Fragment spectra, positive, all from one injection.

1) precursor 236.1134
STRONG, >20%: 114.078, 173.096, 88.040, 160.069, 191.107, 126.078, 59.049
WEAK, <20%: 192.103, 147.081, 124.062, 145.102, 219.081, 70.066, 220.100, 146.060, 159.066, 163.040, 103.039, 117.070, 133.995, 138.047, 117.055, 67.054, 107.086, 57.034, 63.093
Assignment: Tentative composition C9H18NO6+. This spectrum alone may not be enough to confirm it. Some main peaks are unassigned, so the spectrum may be mixed. Observed at 7.2 min.

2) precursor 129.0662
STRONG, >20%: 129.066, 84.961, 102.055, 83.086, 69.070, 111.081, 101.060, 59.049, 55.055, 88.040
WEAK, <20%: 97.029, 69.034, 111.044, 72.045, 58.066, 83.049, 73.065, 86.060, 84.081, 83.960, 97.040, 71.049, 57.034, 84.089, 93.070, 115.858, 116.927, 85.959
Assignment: Ion formula C5H9N2O2+; adduct and structure open. Observed at 7.5 min.

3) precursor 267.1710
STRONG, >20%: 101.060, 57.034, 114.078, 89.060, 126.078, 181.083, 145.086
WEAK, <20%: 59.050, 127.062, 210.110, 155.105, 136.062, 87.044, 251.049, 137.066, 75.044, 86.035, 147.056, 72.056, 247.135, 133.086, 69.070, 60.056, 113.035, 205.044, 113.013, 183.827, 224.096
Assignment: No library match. No confident formula. Fragments with one fitting formula: 145.086 C7H13O3+, 101.060 C5H9O2+, 89.060 C4H9O2+, 87.044 C4H7O2+, 59.050 C3H7O+, 57.034 C3H5O+. Observed at 7.4 min.

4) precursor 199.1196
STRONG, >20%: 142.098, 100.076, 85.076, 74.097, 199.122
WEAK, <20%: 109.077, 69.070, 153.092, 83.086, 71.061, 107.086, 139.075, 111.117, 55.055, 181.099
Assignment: Tentatively Mebicar, CN1C(=O)N(C)C2C1N(C)C(=O)N2C (C8H14N4O2, [M+H]+). (p = 0.57). Observed at 7.0 min.
Candidates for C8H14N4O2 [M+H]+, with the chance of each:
Mebicar, CN1C(=O)N(C)C2C1N(C)C(=O)N2C: 57%
other: 43%
Assigned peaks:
142.098 = C6H12N3O+ (C2H3NO lost)
109.077 = C6H9N2+ (C2H6N2O2 lost)
100.076 = C5H10NO+ (C3H5N3O lost)
85.076 = C4H9N2+
74.097 = C4H12N+
69.070 = C5H9+

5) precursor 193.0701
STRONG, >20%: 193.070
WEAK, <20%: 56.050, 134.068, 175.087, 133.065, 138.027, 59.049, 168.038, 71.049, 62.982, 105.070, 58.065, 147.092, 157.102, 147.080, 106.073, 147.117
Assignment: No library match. No confident formula. Fragments with one fitting formula: 71.049 C4H7O+, 59.049 C3H7O+, 56.050 C3H6N+. Observed at 7.1 min.

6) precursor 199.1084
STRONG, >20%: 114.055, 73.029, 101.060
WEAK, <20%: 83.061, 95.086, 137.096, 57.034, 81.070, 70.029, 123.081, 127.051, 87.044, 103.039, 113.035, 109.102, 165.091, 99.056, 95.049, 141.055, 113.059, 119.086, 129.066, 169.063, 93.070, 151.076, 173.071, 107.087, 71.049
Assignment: Tentative composition C9H15N2O3+. (p = 0.84). Observed at 7.2 min.
Assigned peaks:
141.055 = C7H9O3+ (C2H6N2 lost)
129.066 = C5H9N2O2+ (C4H6O lost)
127.051 = C5H7N2O2+ (C4H8O lost)
123.081 = C8H11O+ (CH4N2O2 lost)
114.055 = C5H8NO2+ (C4H7NO lost)
113.059 = C6H9O2+ (C3H6N2O lost)
113.035 = C4H5N2O2+ (C5H10O lost)
109.102 = C8H13+ (CH2N2O3 lost)
107.087 = C8H11+ (CH4N2O3 lost)
103.039 = C4H7O3+ (C5H8N2 lost)
101.060 = C5H9O2+ (C4H6N2O lost)
99.056 = C4H7N2O+
95.086 = C7H11+
95.049 = C6H7O+
93.070 = C7H9+
87.044 = C4H7O2+
83.061 = C4H7N2+
81.070 = C6H9+
73.029 = C3H5O2+
71.049 = C4H7O+
70.029 = C3H4NO+
57.034 = C3H5O+

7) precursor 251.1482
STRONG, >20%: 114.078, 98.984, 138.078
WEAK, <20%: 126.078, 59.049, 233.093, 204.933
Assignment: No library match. No confident formula. Fragments with one fitting formula: 59.049 C3H7O+. Observed at 6.9 min.

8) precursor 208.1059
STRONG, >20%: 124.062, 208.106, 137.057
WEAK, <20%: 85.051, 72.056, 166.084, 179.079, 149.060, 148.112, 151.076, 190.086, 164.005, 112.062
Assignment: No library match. No confident formula. Fragments with one fitting formula: 72.056 C2H6N3+. Observed at 7.1 min.

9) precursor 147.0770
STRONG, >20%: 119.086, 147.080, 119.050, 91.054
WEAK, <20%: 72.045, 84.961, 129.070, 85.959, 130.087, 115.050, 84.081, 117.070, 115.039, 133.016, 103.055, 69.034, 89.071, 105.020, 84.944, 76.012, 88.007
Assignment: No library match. No confident formula. Neutral losses: C2H5NO2 to 72.045. Fragments with one fitting formula: 115.050 C4H7N2O2+, 115.039 C5H7O3+, 84.081 C5H10N+, 72.045 C3H6NO+. Observed at 7.2 min.

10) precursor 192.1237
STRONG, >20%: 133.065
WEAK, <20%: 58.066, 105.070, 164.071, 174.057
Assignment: Tentative composition C8H18NO4+. This spectrum alone may not be enough to confirm it. Observed at 7.2 min.

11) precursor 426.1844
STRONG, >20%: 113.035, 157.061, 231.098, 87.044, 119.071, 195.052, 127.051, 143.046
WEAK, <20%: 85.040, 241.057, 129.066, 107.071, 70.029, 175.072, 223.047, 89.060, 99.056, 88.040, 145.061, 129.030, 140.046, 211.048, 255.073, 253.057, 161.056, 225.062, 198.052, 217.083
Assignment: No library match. No confident formula. Fragments with one fitting formula: 157.061 C6H9N2O3+, 145.061 C5H9N2O3+, 143.046 C5H7N2O3+, 140.046 C5H6N3O2+, 129.066 C5H9N2O2+, 127.051 C5H7N2O2+, 119.071 C5H11O3+, 113.035 C4H5N2O2+, 107.071 C4H11O3+, 99.056 C4H7N2O+, 89.060 C4H9O2+, 88.040 C3H6NO2+, 87.044 C4H7O2+, 85.040 C3H5N2O+, 70.029 C3H4NO+. Observed at 7.0 min.

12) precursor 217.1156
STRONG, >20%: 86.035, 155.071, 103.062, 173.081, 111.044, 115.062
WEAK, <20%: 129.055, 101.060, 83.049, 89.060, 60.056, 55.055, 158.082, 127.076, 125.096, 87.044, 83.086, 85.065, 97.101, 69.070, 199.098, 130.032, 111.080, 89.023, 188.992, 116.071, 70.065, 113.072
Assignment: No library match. No confident formula. Fragments with one fitting formula: 89.060 C4H9O2+. Observed at 6.9 min.

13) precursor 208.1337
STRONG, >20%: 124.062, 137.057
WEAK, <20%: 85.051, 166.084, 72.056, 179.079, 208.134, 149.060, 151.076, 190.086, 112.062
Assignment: Ion formula C12H18NO2+; adduct and structure open. This scan alone may not settle the call. Some main peaks are unassigned, so the spectrum may be mixed. Observed at 7.1 min.

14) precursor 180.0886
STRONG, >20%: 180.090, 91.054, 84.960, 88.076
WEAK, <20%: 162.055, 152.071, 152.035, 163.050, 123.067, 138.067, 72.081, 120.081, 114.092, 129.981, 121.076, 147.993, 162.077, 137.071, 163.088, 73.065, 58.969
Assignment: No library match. Tentative formulas, best first: C7H10N5O+ 0.77. The first would be C7H9N5O as [M+H]+. Under C7H10N5O+: assigned ions: 138.067 C6H8N3O+, 123.067 C5H7N4+. Observed at 7.0 min.

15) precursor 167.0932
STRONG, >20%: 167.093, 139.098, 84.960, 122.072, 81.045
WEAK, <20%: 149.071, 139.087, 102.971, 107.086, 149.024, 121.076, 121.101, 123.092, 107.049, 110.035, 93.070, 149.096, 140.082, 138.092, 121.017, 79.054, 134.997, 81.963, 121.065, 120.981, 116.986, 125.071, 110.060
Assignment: Tentatively 4-amino-5-formamidomethyl-2-methylpyrimidine, Cc1ncc(CNC=O)c(N)n1 (C7H10N4O, [M+H]+). (p = 0.58). Observed at 7.0 min.
Candidates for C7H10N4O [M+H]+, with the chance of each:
4-amino-5-formamidomethyl-2-methylpyrimidine, Cc1ncc(CNC=O)c(N)n1: 58%
other: 42%
Assigned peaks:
167.093 = precursor
140.082 = C6H10N3O+ (HCN lost)
139.098 = C6H11N4+ (CO lost)
122.072 = C6H8N3+ (CH3NO lost)
110.035 = C4H4N3O+ (C3H7N lost)
81.045 = C4H5N2+ (C3H6N2O lost)

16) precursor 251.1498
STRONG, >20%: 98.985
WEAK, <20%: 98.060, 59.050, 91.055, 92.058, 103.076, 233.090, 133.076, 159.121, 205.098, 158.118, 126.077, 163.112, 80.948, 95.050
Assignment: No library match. No confident formula. Fragments with one fitting formula: 103.076 C5H11O2+, 98.060 C5H8NO+, 59.050 C3H7O+. Observed at 7.5 min.

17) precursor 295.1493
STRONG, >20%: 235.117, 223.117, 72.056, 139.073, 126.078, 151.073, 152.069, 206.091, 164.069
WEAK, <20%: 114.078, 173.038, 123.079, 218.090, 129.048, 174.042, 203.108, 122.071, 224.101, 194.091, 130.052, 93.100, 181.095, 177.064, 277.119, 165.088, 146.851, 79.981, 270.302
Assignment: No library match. No confident formula. Fragments with one fitting formula: 122.071 C6H8N3+, 72.056 C2H6N3+. Observed at 7.0 min.

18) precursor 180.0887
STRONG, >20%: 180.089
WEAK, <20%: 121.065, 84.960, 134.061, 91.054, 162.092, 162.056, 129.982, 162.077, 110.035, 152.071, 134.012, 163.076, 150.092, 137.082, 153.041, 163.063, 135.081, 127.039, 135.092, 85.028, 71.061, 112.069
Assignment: Tentative composition C7H10N5O+. This spectrum alone may not be enough to confirm it. Observed at 7.4 min.

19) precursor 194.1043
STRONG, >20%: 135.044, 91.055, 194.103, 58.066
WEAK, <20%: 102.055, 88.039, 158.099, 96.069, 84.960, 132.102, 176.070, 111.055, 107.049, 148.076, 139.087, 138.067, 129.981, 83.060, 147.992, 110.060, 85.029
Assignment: Tentative composition C8H12N5O+. This spectrum alone may not be enough to confirm it. Observed at 7.0 min.

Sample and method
Mass spectrometer: Q Exactive
Preparation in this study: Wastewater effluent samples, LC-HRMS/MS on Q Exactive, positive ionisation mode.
Method: positive mode LC-MS/MS Q Exactive
Material: wastewater effluent
Dataset: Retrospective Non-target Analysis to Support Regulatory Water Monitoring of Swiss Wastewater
